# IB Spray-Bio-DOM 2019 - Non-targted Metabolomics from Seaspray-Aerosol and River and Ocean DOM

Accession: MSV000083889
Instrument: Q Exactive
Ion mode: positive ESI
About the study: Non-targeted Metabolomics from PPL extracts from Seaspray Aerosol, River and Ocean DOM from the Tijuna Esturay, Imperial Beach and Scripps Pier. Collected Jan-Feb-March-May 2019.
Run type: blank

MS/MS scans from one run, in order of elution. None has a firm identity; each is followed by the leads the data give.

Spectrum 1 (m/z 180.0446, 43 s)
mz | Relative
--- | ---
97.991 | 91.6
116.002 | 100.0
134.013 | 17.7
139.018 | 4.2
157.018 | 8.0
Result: Probably not a sample metabolite as such: calcium adduct ion, CaC6H10N3O+.

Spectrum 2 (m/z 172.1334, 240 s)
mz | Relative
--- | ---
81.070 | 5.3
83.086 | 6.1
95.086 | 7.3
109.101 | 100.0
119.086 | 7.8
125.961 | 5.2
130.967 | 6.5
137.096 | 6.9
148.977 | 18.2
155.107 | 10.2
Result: Likely formula C9H14O2 ([M+NH4]+, ion C9H18NO2+).
Peak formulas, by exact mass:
81.070: C6H9+
83.086: C6H11+
95.086: C7H11+
109.101: C8H13+
119.086: C9H11+
137.096: C9H13O+
155.107: C9H15O2+

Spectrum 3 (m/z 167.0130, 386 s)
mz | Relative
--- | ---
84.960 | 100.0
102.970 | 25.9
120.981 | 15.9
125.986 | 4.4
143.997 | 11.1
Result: Reads as inorganic or metal-containing ion.

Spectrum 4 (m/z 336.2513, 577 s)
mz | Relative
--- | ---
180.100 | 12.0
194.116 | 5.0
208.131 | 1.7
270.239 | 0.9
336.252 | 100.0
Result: Tentative composition C18H35NNaO3+. A better scan would help confirm this.
Peak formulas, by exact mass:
180.100: C8H15NNaO2+
194.116: C9H17NNaO2+
208.131: C10H19NNaO2+
336.252: C18H35NNaO3+ precursor

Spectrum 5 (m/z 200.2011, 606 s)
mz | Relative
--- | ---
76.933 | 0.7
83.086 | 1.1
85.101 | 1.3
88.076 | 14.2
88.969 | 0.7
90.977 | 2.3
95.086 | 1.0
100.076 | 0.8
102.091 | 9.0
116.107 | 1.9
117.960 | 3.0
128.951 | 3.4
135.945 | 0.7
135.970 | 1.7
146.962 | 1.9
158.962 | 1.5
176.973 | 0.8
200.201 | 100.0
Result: Likely formula C12H25NO ([M+H]+, ion C12H26NO+). A better scan would help confirm this.
Structure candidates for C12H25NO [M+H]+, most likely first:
Dodecanamide, CCCCCCCCCCCC(N)=O 0.30
something else 0.70
Peak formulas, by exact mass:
83.086: C6H11+
85.101: C6H13+
88.076: C4H10NO+
95.086: C7H11+
100.076: C5H10NO+
102.091: C5H12NO+
116.107: C6H14NO+
200.201: C12H26NO+ precursor

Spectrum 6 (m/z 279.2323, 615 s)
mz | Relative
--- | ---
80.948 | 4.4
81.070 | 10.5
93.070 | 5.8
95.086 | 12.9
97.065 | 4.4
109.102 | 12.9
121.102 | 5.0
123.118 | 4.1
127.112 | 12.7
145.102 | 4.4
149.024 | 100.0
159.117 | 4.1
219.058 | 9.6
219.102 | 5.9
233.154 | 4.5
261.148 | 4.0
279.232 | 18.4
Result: Composition C18H31O2+; not identified further.

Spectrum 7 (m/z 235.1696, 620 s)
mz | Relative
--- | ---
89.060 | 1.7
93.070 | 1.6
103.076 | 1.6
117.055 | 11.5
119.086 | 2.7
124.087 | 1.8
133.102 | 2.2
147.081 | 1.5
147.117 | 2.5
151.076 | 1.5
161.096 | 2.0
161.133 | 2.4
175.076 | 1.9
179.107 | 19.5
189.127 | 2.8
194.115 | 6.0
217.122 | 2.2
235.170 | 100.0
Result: Likely formula C15H22O2 ([M+H]+, ion C15H23O2+).
Peak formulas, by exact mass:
93.070: C7H9+
103.076: C5H11O2+
119.086: C9H11+
133.102: C10H13+
147.081: C10H11O+
147.117: C11H15+
151.076: C9H11O2+
161.096: C11H13O+
161.133: C12H17+
179.107: C11H15O2+
189.127: C13H17O+
235.170: C15H23O2+ precursor

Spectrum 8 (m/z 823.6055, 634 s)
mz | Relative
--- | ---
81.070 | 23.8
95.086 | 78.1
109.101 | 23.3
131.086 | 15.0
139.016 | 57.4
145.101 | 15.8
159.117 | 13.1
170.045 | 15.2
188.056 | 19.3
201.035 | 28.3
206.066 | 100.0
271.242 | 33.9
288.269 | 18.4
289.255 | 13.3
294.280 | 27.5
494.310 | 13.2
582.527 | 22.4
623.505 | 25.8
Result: No confident formula. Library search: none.

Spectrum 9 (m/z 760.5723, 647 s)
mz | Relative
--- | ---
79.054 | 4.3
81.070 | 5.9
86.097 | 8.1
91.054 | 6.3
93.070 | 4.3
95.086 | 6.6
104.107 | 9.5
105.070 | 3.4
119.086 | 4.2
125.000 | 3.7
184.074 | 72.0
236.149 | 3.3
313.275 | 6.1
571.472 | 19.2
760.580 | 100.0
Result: No confident formula. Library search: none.

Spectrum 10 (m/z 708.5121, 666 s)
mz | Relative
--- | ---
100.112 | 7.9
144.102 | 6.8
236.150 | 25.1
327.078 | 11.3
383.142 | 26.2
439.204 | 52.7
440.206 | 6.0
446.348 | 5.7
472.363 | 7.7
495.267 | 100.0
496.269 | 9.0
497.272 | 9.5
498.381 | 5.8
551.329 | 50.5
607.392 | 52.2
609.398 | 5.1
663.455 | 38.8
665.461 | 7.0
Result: Neutral losses: C2H7N to 663.455. No confident formula. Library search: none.

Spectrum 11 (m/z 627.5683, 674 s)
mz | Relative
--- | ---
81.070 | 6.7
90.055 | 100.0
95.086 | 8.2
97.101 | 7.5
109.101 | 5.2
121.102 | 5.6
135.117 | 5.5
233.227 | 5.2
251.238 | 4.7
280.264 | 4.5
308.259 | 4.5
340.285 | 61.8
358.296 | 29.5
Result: Ranked ion formulas (unconfirmed): C37H75N2O5+, score 0.54. If C37H75N2O5+: peaks explained: 358.296 C20H40NO4+, 340.285 C20H38NO3+, 308.259 C19H34NO2+, 280.264 C18H34NO+, 251.238 C17H31O+, 233.227 C17H29+, 135.117 C10H15+, 121.102 C9H13+, 109.101 C8H13+, 97.101 C7H13+, 95.086 C7H11+, 90.055 C3H8NO2+, 81.070 C6H9+. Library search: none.

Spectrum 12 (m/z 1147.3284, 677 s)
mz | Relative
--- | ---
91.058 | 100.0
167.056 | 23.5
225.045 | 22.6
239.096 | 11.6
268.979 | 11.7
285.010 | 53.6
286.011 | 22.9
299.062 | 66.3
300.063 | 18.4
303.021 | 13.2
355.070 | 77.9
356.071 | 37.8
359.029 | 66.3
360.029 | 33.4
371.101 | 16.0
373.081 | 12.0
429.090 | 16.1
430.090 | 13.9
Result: Reads as siloxane background ion.

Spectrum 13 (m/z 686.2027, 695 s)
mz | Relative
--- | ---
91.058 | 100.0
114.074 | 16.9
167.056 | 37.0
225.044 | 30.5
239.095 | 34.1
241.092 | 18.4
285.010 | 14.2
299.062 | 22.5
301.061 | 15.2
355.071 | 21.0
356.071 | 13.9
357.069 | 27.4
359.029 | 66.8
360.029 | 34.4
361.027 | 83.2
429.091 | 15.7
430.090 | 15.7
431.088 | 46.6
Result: No confident formula. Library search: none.

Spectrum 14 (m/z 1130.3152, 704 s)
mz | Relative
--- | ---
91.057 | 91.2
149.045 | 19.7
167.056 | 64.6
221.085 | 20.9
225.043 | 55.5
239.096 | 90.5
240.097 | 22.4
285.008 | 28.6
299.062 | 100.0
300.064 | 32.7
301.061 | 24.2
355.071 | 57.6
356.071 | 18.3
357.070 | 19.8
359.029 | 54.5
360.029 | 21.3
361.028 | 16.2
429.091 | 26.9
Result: Reads as siloxane background ion.

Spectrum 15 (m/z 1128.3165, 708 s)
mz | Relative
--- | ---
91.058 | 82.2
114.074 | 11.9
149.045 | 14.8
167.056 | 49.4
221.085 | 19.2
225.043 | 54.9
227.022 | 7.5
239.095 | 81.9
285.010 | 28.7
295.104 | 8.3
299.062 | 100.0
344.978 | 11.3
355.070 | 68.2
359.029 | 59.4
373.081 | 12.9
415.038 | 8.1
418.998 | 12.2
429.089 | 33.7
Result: Reads as siloxane background ion.

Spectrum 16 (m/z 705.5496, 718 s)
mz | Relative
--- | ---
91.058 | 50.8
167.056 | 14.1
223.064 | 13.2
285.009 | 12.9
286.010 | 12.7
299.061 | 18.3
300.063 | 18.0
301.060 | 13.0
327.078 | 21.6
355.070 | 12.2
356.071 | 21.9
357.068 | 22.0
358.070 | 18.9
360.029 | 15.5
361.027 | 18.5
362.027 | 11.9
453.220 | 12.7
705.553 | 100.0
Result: No confident formula. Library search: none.

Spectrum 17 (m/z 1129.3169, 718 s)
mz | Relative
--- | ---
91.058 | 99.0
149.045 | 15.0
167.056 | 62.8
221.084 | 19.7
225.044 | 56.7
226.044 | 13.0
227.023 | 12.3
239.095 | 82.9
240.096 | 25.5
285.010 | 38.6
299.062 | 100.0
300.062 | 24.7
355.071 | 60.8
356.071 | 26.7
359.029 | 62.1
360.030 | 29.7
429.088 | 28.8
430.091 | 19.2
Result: Reads as siloxane background ion.

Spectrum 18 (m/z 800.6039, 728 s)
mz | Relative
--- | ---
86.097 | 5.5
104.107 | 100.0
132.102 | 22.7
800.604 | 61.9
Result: Tentative composition C48H82NO8+.
Peak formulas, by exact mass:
86.097: C5H12N+
104.107: C5H14NO+
132.102: C6H14NO2+
800.604: C48H82NO8+ precursor

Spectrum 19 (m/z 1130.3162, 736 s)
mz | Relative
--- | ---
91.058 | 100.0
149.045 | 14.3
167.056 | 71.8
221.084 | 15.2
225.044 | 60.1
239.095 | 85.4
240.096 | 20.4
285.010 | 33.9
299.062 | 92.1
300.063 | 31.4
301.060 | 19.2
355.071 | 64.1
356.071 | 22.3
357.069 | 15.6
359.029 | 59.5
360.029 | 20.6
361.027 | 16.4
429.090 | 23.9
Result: Reads as siloxane background ion.

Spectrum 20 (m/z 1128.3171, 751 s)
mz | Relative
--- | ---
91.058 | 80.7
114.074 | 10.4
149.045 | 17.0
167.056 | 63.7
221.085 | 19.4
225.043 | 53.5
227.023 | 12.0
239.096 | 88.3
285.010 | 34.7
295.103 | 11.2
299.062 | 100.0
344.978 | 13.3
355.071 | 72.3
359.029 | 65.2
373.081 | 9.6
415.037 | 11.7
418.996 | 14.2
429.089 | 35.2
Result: Reads as siloxane background ion.

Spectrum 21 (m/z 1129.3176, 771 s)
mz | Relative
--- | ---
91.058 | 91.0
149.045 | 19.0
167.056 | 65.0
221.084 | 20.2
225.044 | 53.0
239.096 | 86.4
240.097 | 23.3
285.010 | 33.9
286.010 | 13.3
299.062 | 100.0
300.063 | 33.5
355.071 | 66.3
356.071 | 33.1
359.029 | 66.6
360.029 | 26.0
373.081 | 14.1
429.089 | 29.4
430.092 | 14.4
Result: Reads as siloxane background ion.

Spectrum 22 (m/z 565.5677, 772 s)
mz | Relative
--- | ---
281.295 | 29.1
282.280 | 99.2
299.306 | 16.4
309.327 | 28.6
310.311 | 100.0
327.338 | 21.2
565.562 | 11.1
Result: Likely N-[2-(hexadecanoylamino)ethyl]octadecanamide, CCCCCCCCCCCCCCCCCC(=O)NCCNC(=O)CCCCCCCCCCCCCCC or a close isomer (C36H72N2O2, [M+H]+). Likely class: Fatty Acyls.
Structure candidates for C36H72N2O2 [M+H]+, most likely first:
N-[2-(hexadecanoylamino)ethyl]octadecanamide, CCCCCCCCCCCCCCCCCC(=O)NCCNC(=O)CCCCCCCCCCCCCCC 0.73
something else 0.27
Peak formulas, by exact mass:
281.295: C18H37N2+
282.280: C18H36NO+
299.306: C18H39N2O+
309.327: C20H41N2+
310.311: C20H40NO+
327.338: C20H43N2O+
565.562: C36H73N2O2+ precursor

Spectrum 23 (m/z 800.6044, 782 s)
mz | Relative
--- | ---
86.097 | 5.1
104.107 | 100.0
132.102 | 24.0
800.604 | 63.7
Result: Tentative composition C48H82NO8+.
Peak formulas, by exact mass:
86.097: C5H12N+
104.107: C5H14NO+
132.102: C6H14NO2+
800.604: C48H82NO8+ precursor

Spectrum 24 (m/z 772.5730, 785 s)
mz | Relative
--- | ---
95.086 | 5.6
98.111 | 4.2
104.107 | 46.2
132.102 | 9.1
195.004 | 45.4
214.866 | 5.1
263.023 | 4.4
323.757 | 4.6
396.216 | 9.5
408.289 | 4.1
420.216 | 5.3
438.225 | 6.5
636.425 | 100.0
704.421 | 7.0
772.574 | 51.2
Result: Composition C46H78NO8+; not identified further. A better scan would help confirm this. Much of the strong signal is not assigned to this ion.

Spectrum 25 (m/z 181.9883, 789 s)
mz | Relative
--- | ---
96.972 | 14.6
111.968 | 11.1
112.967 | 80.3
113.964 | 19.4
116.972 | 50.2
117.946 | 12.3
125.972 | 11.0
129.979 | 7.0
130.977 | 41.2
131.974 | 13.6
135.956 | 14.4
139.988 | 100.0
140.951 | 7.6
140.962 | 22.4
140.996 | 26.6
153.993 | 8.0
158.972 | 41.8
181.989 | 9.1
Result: Reads as inorganic or metal-containing ion.

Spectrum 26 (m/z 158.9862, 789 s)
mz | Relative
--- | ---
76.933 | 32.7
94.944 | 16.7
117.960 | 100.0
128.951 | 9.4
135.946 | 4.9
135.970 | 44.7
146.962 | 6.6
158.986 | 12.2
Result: Reads as inorganic or metal-containing ion.
